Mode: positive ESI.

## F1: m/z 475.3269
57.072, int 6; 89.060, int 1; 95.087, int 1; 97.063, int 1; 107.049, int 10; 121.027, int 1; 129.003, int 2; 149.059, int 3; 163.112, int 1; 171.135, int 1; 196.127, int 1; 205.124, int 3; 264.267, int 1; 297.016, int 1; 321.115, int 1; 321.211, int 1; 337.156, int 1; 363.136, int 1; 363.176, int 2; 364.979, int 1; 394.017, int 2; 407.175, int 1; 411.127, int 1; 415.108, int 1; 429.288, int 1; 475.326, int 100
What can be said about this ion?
Tentative composition C23H48NaO8+. This ion alone may not settle the call. Eluted at 16.0 min.
Peak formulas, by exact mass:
- 89.060 C4H9O2+
- 95.087 C7H11+
- 97.063 C4H10NaO+
- 107.049 C7H7O+
- 129.003 CH5O7+
- 149.059 C9H9O2+
- 163.112 C11H15O+
- 205.124 C13H17O2+
- 475.326 precursor

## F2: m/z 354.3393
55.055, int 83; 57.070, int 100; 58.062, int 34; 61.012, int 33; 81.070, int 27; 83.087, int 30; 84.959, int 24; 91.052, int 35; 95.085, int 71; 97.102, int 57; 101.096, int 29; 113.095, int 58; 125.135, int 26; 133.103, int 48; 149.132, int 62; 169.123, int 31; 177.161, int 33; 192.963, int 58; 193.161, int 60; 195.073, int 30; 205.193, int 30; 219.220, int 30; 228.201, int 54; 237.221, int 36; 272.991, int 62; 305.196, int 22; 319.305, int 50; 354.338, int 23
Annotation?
Tentative composition C22H44NO2+. Eluted at 16.1 min.

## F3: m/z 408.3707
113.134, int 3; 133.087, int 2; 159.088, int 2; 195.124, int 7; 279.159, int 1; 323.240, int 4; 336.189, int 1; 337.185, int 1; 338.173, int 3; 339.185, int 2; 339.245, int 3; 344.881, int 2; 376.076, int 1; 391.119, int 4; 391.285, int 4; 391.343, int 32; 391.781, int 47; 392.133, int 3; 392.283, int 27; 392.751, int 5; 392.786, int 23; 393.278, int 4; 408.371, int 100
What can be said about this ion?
Tentative composition C22H50NO5+. A better scan would help confirm this. Eluted at 16.1 min.

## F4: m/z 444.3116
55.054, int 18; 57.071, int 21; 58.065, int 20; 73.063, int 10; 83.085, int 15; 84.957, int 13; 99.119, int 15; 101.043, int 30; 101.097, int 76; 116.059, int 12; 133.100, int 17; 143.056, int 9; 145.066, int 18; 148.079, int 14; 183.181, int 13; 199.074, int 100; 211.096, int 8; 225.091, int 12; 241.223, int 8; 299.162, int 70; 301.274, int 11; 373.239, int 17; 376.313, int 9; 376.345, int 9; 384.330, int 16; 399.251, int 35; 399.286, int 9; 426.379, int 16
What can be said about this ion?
Mass differences fit C2H7N to 399.251. Formula: undetermined. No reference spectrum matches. Eluted at 16.1 min.

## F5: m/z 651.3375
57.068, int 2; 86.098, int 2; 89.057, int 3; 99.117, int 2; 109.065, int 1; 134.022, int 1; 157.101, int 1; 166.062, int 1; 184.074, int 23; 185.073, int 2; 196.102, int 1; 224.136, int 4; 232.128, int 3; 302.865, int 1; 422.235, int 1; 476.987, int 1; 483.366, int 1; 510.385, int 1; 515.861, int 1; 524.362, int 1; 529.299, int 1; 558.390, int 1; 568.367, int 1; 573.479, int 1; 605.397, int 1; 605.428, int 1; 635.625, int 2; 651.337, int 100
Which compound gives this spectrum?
Formula: undetermined. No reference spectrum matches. Eluted at 16.2 min.

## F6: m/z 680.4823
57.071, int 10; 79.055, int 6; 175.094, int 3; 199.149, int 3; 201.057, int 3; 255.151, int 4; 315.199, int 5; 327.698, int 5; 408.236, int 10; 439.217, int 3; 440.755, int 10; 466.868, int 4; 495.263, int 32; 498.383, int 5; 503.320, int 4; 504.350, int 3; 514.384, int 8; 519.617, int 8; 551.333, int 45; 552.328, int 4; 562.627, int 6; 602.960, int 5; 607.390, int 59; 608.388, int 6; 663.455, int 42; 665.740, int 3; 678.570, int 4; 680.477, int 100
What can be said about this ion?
[M+NH4]+ of C42H63O4P; a weak lead is Tris(2,4-di-tert-butylphenyl)phosphate, CC(C)(C)c1ccc(OP(=O)(Oc2ccc(C(C)(C)C)cc2C(C)(C)C)Oc2ccc(C(C)(C)C)cc2C(C)(C)C)c(C(C)(C)C)c1 or something close to it. Class: Organic phosphoric acids and derivatives. Eluted at 16.3 min.
Peak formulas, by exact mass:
- 57.071 C4H9+
- 79.055 C6H7+
- 199.149 C15H19+
- 495.263 C30H40O4P+
- 551.333 C34H48O4P+
- 552.328 C33H47NO4P+
- 607.390 C38H56O4P+
- 608.388 C37H55NO4P+
- 663.455 C42H64O4P+
- 680.477 precursor
Candidates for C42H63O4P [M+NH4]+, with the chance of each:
- Tris(2,4-di-tert-butylphenyl)phosphate, CC(C)(C)c1ccc(OP(=O)(Oc2ccc(C(C)(C)C)cc2C(C)(C)C)Oc2ccc(C(C)(C)C)cc2C(C)(C)C)c(C(C)(C)C)c1 0.45
- none of these 0.55

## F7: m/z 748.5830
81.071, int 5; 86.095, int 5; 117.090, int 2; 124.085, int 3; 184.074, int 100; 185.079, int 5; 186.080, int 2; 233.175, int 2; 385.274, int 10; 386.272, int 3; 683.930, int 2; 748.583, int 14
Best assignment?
Tentatively the lipid PC 33:0 (C41H82NO8P, [M+H]+). A better scan would help confirm this. Eluted at 16.5 min.
Peak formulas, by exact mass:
- 81.071 C6H9+
- 184.074 C5H15NO4P+
- 748.583 precursor

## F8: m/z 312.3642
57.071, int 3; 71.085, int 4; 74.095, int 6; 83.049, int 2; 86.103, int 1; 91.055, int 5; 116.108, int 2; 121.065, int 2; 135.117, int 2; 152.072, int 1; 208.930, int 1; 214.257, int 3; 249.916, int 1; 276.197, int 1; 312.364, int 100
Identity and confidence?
Tentative composition C21H46N+. Eluted at 16.5 min.

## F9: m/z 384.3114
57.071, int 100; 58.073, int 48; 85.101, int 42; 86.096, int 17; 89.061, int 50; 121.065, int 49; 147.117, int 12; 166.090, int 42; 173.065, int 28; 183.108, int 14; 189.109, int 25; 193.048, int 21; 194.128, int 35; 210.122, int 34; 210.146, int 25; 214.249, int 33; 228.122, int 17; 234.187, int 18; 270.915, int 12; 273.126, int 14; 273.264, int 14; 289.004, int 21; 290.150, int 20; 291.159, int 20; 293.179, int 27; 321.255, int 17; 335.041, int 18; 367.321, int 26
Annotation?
Tentative composition C22H42NO4+. A better scan would help confirm this. Some main peaks are unassigned, so the spectrum may be mixed. Eluted at 16.5 min.

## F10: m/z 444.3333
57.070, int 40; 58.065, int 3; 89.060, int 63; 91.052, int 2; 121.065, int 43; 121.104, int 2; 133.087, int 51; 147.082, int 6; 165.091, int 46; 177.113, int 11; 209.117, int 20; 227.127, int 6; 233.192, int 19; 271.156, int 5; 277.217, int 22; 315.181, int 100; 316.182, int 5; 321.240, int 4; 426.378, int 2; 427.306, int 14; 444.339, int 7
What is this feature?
Likely CC(C)(C)CC(C)(C)c1ccc(OCCOCCOCCOCCOCCO)cc1 (C24H42O6, [M+NH4]+). Class: Benzene and substituted derivatives. Eluted at 16.5 min.
Peak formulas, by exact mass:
- 57.070 C4H9+
- 121.065 C8H9O+
- 147.082 C10H11O+
- 165.091 C10H13O2+
- 209.117 C12H17O3+
- 227.127 C12H19O4+
- 233.192 C16H25O+
- 271.156 C14H23O5+
- 315.181 C16H27O6+
- 427.306 C24H43O6+
Candidates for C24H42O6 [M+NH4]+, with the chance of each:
- CC(C)(C)CC(C)(C)c1ccc(OCCOCCOCCOCCOCCO)cc1 0.77
- none of these 0.23

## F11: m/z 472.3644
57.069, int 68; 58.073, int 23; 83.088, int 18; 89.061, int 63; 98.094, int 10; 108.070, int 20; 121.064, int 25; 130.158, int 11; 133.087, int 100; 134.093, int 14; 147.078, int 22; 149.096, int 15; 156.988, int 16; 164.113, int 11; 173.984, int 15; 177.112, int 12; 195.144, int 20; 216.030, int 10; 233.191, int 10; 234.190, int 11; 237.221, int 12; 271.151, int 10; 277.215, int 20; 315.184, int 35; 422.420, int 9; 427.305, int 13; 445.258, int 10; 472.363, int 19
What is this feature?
Tentative composition C26H50NO6+. Eluted at 16.6 min.
Peak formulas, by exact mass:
- 57.069 C4H9+
- 121.064 C8H9O+
- 130.158 C8H20N+
- 149.096 C10H13O+
- 233.191 C16H25O+
- 237.221 C16H29O+
- 315.184 C16H27O6+
- 427.305 C24H43O6+
- 472.363 precursor

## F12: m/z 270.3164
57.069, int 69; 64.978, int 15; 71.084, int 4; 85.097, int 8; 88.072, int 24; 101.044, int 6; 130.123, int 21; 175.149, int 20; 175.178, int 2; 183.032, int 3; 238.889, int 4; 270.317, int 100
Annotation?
Tentative composition C18H40N+. Eluted at 16.6 min.

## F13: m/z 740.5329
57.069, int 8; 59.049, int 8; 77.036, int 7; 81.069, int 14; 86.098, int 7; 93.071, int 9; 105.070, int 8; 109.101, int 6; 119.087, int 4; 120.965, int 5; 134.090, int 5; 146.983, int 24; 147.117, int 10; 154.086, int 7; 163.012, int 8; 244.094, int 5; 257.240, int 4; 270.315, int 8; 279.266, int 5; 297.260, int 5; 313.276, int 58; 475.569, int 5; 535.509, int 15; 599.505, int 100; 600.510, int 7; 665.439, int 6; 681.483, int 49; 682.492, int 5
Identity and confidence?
Tentative composition C41H75NO8P+. A better scan would help confirm this. Eluted at 16.6 min.
Peak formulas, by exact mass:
- 57.069 C4H9+
- 59.049 C3H7O+
- 81.069 C6H9+
- 86.098 C5H12N+
- 93.071 C7H9+
- 105.070 C8H9+
- 109.101 C8H13+
- 119.087 C9H11+
- 147.117 C11H15+
- 154.086 C8H12NO2+
- 244.094 C7H19NO6P+
- 270.315 C18H40N+
- 297.260 C22H33+
- 313.276 C19H37O3+
- 535.509 C35H67O3+
- 599.505 C39H67O4+
- 681.483 C39H70O7P+

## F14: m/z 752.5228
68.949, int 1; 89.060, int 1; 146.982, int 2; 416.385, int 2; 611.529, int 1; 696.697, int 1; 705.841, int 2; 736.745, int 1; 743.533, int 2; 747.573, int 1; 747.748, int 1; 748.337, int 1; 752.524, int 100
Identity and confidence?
Tentative composition C40H76NNaO8P+. A better scan would help confirm this. Eluted at 16.7 min.

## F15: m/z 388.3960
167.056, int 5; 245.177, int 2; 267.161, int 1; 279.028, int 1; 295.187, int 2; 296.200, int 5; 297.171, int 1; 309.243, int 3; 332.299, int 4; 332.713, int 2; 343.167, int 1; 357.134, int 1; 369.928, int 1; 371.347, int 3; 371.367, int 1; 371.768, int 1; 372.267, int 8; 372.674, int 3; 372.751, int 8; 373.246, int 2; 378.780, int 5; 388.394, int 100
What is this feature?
Ion formula C27H50N+; adduct and structure open. A better scan would help confirm this. Eluted at 16.7 min.

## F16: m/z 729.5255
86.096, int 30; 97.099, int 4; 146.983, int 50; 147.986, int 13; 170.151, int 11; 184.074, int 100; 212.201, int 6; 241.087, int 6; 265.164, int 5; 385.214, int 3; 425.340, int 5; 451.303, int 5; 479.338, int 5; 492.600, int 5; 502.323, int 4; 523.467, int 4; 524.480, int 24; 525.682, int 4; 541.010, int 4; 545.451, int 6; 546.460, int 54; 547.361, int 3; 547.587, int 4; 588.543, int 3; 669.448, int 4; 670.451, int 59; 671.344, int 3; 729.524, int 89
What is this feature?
Tentative composition C38H76NNaO8P+. What was isolated is the M+1 isotope of that ion. Eluted at 16.7 min.

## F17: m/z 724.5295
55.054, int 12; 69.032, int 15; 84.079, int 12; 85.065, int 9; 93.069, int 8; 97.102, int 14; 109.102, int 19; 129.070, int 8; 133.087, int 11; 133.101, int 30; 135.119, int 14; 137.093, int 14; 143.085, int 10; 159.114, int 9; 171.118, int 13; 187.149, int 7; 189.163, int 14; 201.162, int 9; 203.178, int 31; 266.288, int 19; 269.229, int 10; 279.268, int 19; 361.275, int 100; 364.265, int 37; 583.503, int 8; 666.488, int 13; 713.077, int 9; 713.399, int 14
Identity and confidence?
Tentatively the lipid PE O-36:5 (C41H74NO7P, [M+H]+). Eluted at 16.8 min.
Peak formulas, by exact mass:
- 55.054 C4H7+
- 69.032 C4H5O+
- 85.065 C5H9O+
- 93.069 C7H9+
- 97.102 C7H13+
- 109.102 C8H13+
- 129.070 C10H9+
- 133.101 C10H13+
- 143.085 C11H11+
- 171.118 C13H15+
- 187.149 C14H19+
- 189.163 C14H21+
- 269.229 C20H29+
- 279.268 C19H35O+
- 361.275 C23H37O3+
- 666.488 C38H69NO6P+

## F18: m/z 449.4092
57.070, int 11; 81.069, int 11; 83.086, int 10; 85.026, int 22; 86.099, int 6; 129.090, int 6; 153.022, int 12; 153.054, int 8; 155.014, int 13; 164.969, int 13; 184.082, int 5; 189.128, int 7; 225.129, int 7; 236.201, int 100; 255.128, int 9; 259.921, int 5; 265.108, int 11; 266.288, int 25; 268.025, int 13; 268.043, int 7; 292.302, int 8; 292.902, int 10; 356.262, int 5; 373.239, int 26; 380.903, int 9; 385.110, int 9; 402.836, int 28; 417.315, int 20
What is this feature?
Formula: undetermined. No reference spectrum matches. Eluted at 16.8 min.

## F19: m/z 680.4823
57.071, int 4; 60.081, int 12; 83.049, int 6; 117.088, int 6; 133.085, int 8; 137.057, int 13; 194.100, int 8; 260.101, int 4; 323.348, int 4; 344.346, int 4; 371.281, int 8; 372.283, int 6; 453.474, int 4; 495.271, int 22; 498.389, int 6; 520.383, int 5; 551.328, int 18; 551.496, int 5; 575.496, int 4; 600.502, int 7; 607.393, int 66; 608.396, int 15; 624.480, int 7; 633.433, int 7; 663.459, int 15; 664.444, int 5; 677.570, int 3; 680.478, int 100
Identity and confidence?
[M+NH4]+ of C42H63O4P; a weak lead is Tris(2,4-di-tert-butylphenyl)phosphate, CC(C)(C)c1ccc(OP(=O)(Oc2ccc(C(C)(C)C)cc2C(C)(C)C)Oc2ccc(C(C)(C)C)cc2C(C)(C)C)c(C(C)(C)C)c1 or something close to it. Eluted at 16.9 min.
Peak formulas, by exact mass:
- 57.071 C4H9+
- 83.049 C5H7O+
- 495.271 C30H40O4P+
- 551.328 C34H48O4P+
- 607.393 C38H56O4P+
- 663.459 C42H64O4P+
- 680.478 precursor
Candidates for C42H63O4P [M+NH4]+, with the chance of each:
- Tris(2,4-di-tert-butylphenyl)phosphate, CC(C)(C)c1ccc(OP(=O)(Oc2ccc(C(C)(C)C)cc2C(C)(C)C)Oc2ccc(C(C)(C)C)cc2C(C)(C)C)c(C(C)(C)C)c1 0.45
- none of these 0.55

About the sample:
Sample origin: Mus musculus
Acquired on: 6545 Q-TOF LC/MS
Study design: Bronchoalveolar lavage fluid from mice with or without induced acute respiratory distress syndrome was analysed by untargeted metabolomics. ARDS mice were treated with engineered extracellular vesicles carrying IL-10 or IL-4, and compared with sham-treated and LPS-only mice and with healthy controls.
Preparation in this study: BALF extracted with chloroform-methanol-water (1:3:1); LC-MS/MS on Agilent 6545 Q-TOF, Poroshell 120 SB-C18 column (2.1 x 100 mm, 2.7 um), positive electrospray.
Sample: extract: chloroform-methanol-water (1:3:1); health: ARDS (acute respiratory distress syndrome); latitude and longitude as deposited: 40.00 N, 83.02 W; treatment: IL-10 engineered extracellular vesicles; material: bronchoalveolar lavage fluid
Project: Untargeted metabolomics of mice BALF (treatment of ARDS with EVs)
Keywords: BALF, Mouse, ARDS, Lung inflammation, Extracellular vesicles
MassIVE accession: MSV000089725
